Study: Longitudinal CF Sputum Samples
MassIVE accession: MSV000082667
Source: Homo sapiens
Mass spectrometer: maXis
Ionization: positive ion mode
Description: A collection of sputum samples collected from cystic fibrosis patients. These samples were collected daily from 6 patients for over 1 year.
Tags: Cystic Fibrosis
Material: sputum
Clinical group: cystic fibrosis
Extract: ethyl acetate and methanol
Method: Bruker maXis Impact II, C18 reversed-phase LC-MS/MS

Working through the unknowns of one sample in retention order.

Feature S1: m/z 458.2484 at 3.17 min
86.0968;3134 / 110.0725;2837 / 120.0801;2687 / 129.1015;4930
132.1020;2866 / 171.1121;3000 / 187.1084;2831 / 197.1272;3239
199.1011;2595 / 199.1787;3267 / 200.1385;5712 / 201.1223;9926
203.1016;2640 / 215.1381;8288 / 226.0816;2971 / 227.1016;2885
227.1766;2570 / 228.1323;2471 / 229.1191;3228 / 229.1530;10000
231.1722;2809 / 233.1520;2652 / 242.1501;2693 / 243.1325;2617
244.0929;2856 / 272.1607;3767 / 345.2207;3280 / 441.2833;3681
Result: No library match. No formula scored well. Small ions: 171.1121 C8H15N2O2+, 132.1020 C6H14NO2+, 129.1015 C6H13N2O+, 120.0801 C8H10N+. Often a marker: 120.0801 (phenylalanine immonium); isomers are possible.

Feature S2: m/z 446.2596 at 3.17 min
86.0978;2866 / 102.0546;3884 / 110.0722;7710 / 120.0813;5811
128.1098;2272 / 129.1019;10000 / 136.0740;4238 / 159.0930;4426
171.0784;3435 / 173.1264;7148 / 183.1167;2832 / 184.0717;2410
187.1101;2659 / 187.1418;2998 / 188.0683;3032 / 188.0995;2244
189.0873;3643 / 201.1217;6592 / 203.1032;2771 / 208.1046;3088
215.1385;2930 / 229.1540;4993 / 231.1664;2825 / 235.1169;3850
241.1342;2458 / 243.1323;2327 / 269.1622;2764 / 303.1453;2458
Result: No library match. No formula scored well. Small ions: 129.1019 C6H13N2O+, 102.0546 C4H8NO2+.

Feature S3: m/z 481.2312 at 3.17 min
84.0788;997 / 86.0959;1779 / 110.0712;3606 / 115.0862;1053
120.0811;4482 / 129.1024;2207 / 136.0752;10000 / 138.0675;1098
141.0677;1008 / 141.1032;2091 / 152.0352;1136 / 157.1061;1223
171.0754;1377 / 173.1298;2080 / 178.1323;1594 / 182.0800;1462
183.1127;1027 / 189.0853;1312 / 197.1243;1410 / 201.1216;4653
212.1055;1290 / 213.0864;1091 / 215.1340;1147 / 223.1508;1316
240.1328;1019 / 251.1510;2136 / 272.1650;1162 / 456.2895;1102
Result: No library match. No formula scored well. Small ions: 171.0754 C7H11N2O3+, 136.0752 C8H10NO+, 129.1024 C6H13N2O+, 115.0862 C5H11N2O+, 110.0712 C5H8N3+, 86.0959 C5H12N+. Often a marker: 136.0752 (tyrosine immonium), 110.0712 (histidine immonium), 86.0959 (leucine or isoleucine immonium); isomers are possible.

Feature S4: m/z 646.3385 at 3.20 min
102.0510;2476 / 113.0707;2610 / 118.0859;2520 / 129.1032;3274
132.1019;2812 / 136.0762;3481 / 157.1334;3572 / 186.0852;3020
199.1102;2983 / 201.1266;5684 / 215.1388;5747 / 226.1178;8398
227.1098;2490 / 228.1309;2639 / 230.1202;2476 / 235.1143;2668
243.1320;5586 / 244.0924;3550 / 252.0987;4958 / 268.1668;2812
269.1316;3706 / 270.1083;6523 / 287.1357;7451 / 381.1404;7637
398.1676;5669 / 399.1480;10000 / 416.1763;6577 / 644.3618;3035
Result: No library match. No formula scored well. Small ions: 157.1334 C8H17N2O+, 132.1019 C6H14NO2+, 118.0859 C5H12NO2+, 113.0707 C5H9N2O+.

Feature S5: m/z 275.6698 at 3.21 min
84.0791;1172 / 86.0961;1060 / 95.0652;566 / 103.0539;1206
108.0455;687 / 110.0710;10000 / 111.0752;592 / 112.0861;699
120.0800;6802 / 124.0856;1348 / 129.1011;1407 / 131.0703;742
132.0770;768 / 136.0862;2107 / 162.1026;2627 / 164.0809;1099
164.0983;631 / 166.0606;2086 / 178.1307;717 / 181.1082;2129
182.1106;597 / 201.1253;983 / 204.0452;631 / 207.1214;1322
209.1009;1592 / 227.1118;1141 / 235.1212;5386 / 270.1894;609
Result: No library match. No formula scored well.

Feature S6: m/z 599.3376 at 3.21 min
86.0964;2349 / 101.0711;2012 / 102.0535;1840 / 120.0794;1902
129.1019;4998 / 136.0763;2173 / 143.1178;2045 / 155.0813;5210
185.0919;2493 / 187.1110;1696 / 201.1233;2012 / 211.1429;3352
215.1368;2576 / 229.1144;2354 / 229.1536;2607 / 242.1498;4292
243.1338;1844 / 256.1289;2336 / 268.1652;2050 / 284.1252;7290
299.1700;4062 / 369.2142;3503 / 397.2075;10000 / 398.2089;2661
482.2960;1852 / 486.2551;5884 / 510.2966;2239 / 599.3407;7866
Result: Ion C27H47N6O9+, likely [M+H]+ of C27H46N6O9; structure open. (p = 0.77).
Peak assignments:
  599.3407: precursor
  486.2551: C21H36N5O8+
  482.2960: C23H40N5O6+
  397.2075: C18H29N4O6+
  369.2142: C19H31NO6+•
  268.1652: C13H22N3O3+
  256.1289: C11H18N3O4+
  242.1498: C11H20N3O3+
  229.1536: C11H21N2O3+
  229.1144: C5H17N4O6+
  211.1429: C11H19N2O2+
  201.1233: C9H17N2O3+
  187.1110: C13H15O+
  185.0919: C8H13N2O3+
  155.0813: C7H11N2O2+
  143.1178: C7H15N2O+
  136.0763: C8H10NO+
  129.1019: C6H13N2O+
  101.0711: C4H9N2O+
  86.0964: C5H12N+

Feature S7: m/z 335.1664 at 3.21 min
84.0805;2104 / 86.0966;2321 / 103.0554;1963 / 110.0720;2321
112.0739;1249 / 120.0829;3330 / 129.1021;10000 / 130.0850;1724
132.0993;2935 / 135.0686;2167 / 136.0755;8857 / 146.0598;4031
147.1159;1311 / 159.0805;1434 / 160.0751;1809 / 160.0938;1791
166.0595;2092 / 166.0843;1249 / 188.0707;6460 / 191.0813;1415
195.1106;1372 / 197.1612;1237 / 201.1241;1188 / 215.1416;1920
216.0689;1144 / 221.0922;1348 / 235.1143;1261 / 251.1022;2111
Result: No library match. No formula scored well. Small ions: 147.1159 C11H15+, 129.1021 C6H13N2O+, 86.0966 C5H12N+, 84.0805 C5H10N+. Often a marker: 86.0966 (leucine or isoleucine immonium), 84.0805 (lysine or pipecolate immonium); isomers are possible.

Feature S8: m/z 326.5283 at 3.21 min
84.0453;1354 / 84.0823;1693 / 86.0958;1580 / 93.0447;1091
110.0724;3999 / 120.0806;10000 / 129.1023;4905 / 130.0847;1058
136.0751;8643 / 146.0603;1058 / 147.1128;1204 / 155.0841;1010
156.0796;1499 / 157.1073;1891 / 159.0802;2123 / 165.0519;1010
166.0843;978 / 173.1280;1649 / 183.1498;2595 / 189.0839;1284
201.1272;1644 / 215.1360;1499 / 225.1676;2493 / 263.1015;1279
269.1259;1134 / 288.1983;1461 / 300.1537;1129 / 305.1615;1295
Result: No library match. No formula scored well. Small ions: 120.0806 C8H10N+, 93.0447 C5H5N2+, 86.0958 C5H12N+. Often a marker: 120.0806 (phenylalanine immonium), 86.0958 (leucine or isoleucine immonium); isomers are possible.

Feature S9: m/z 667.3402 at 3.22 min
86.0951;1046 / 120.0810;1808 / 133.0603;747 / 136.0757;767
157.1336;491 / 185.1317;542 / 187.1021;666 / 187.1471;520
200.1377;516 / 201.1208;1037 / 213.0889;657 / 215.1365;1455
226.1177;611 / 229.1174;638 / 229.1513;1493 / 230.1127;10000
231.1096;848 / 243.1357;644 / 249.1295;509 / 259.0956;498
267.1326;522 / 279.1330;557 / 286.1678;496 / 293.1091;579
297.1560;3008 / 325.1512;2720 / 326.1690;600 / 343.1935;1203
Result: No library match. No formula scored well. Small ions: 136.0757 C8H10NO+, 120.0810 C8H10N+. Often a marker: 120.0810 (phenylalanine immonium); isomers are possible.

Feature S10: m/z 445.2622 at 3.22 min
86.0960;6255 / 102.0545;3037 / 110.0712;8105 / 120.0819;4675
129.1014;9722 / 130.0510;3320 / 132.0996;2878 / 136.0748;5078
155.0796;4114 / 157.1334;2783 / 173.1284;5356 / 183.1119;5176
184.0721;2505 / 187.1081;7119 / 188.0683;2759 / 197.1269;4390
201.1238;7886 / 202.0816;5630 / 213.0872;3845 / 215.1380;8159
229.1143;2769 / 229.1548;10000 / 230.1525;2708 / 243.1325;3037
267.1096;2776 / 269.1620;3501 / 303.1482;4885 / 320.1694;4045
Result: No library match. No formula scored well. Small ions: 173.1284 C8H17N2O2+, 157.1334 C8H17N2O+, 110.0712 C5H8N3+, 102.0545 C4H8NO2+, 86.0960 C5H12N+. Often a marker: 110.0712 (histidine immonium); isomers are possible.

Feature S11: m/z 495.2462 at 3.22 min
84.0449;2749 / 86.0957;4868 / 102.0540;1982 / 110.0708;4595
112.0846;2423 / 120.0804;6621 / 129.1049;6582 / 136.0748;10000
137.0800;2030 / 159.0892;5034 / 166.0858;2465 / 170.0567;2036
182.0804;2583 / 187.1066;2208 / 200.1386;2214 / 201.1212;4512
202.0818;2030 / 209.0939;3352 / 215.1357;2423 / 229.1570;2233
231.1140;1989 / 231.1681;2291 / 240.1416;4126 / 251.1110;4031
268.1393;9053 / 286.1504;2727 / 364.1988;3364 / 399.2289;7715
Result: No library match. No formula scored well. Small ions: 120.0804 C8H10N+, 110.0708 C5H8N3+, 86.0957 C5H12N+. Often a marker: 120.0804 (phenylalanine immonium), 110.0708 (histidine immonium), 86.0957 (leucine or isoleucine immonium); isomers are possible.

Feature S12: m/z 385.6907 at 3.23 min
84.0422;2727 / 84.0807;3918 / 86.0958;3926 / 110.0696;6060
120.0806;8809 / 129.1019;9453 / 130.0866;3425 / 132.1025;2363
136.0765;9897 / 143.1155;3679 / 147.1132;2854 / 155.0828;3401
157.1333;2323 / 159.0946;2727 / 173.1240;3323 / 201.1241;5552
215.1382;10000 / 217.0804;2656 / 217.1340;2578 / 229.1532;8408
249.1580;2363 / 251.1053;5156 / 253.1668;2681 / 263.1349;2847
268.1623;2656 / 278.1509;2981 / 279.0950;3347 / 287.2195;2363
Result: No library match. No formula scored well. Small ions: 157.1333 C8H17N2O+, 129.1019 C6H13N2O+, 120.0806 C8H10N+, 86.0958 C5H12N+, 84.0807 C5H10N+. Often a marker: 120.0806 (phenylalanine immonium), 86.0958 (leucine or isoleucine immonium), 84.0807 (lysine or pipecolate immonium); isomers are possible.

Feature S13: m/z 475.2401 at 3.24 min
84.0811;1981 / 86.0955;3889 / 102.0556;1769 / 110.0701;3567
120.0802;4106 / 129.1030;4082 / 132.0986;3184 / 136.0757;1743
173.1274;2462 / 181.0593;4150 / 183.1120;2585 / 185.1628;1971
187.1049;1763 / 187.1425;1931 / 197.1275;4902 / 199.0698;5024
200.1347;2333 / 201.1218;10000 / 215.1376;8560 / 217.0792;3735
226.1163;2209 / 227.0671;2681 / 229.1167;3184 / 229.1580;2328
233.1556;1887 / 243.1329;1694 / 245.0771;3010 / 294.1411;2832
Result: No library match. No formula scored well. Small ions: 136.0757 C8H10NO+, 120.0802 C8H10N+, 84.0811 C5H10N+. Often a marker: 136.0757 (tyrosine immonium), 120.0802 (phenylalanine immonium), 84.0811 (lysine or pipecolate immonium); isomers are possible.

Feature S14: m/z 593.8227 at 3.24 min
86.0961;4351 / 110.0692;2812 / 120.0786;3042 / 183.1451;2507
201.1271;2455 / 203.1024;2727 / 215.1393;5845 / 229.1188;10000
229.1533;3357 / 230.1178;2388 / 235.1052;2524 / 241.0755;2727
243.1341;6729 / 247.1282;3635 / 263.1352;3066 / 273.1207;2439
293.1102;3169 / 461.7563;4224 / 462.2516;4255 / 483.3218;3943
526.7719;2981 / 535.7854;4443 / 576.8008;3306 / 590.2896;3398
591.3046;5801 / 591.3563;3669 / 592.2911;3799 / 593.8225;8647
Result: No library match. No formula scored well. Small ions: 86.0961 C5H12N+. Often a marker: 86.0961 (leucine or isoleucine immonium); isomers are possible.

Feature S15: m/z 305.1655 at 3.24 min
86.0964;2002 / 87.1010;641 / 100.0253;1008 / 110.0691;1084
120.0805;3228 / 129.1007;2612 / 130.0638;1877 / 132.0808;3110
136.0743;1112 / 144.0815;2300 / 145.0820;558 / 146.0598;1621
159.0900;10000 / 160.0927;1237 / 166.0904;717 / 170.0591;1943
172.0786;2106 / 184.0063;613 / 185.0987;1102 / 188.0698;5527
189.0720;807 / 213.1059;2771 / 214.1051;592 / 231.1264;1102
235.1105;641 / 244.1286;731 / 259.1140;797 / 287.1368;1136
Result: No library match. No formula scored well. Small ions: 132.0808 C9H10N+, 120.0805 C8H10N+, 86.0964 C5H12N+. Often a marker: 120.0805 (phenylalanine immonium), 86.0964 (leucine or isoleucine immonium); isomers are possible.

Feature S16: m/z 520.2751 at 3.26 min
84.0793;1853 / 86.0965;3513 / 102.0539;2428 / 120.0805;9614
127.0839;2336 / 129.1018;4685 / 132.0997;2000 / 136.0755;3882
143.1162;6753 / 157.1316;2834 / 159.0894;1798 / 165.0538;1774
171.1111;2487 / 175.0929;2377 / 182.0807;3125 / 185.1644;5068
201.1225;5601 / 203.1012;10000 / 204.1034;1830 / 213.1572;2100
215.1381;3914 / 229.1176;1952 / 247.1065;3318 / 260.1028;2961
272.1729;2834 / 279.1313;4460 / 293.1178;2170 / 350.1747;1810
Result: Tentative composition C25H38N5O7+. (p = 0.57).
Peak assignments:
  350.1747: C22H24NO3+
  260.1028: C13H14N3O3+
  247.1065: C13H15N2O3+
  229.1176: C10H17N2O4+
  215.1381: C10H19N2O3+
  203.1012: C8H15N2O4+
  201.1225: C9H17N2O3+
  185.1644: C10H21N2O+
  182.0807: C9H12NO3+
  165.0538: C9H9O3+
  136.0755: C8H10NO+
  129.1018: C6H13N2O+
  120.0805: C8H10N+
  102.0539: C4H8NO2+
  86.0965: C5H12N+

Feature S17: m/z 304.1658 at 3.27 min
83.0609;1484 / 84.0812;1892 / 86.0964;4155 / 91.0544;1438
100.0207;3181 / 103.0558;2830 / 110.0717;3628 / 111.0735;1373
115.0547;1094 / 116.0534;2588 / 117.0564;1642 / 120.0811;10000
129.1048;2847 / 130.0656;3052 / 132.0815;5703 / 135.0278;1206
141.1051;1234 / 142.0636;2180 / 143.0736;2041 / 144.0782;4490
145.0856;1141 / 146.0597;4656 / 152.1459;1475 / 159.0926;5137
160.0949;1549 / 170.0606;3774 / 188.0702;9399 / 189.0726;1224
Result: Tentatively Val-trp, CC(C)C(N)C(=O)NC(Cc1c[nH]c2ccccc12)C(=O)O or a related isomer (C16H21N3O3, [M+H]+). A better scan would help confirm this. (p = 0.57).
Peak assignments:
  188.0702: C11H10NO2+
  146.0597: C9H8NO+
  145.0856: C7H13O3+
  130.0656: C9H8N+
  120.0811: C8H10N+
  117.0564: C8H7N+•
  115.0547: C9H7+
  110.0717: C5H8N3+
  91.0544: C7H7+
  86.0964: C5H12N+
  84.0812: C5H10N+
  83.0609: C4H7N2+
Possible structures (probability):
  tryptophylvaline, CC(C)C(NC(=O)C(N)Cc1c[nH]c2ccccc12)C(=O)O as [M+H]+ (0.08)
  Val-trp, CC(C)C(N)C(=O)NC(Cc1c[nH]c2ccccc12)C(=O)O as [M+H]+ (0.05)
  2-(2-aminopentanoylamino)-3-(1H-indol-3-yl)propanoic acid, CCCC(N)C(=O)NC(Cc1c[nH]c2ccccc12)C(=O)O as [M+H]+ (0.05)
  CC(=O)C=C(C)NC(Cc1c[nH]c2ccccc12)C(=O)O as [M+NH4]+ (0.03)
  other (0.79)

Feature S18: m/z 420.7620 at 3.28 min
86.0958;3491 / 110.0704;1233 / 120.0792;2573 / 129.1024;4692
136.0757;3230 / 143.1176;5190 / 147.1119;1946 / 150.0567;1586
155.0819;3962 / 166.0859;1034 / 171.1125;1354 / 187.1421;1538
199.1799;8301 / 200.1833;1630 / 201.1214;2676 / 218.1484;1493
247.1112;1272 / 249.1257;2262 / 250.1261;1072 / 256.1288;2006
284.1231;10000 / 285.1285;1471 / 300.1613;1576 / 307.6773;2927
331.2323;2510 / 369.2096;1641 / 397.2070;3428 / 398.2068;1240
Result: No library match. No formula scored well. Small ions: 171.1125 C8H15N2O2+, 166.0859 C9H12NO2+, 147.1119 C6H15N2O2+, 143.1176 C7H15N2O+, 136.0757 C8H10NO+, 129.1024 C6H13N2O+, 86.0958 C5H12N+. Often a marker: 136.0757 (tyrosine immonium), 86.0958 (leucine or isoleucine immonium); isomers are possible.

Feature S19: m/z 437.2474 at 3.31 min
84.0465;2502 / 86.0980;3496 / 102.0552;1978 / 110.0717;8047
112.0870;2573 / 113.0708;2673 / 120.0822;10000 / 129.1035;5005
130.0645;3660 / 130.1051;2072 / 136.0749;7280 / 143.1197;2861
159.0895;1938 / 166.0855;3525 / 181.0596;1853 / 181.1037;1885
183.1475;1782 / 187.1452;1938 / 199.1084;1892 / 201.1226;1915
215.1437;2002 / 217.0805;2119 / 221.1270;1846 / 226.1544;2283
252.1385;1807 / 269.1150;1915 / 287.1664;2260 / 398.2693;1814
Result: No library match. No formula scored well. Small ions: 136.0749 C8H10NO+, 130.0645 C9H8N+, 113.0708 C5H9N2O+, 112.0870 C5H10N3+, 102.0552 C4H8NO2+. Often a marker: 136.0749 (tyrosine immonium), 130.0645 (indole methylene); isomers are possible.
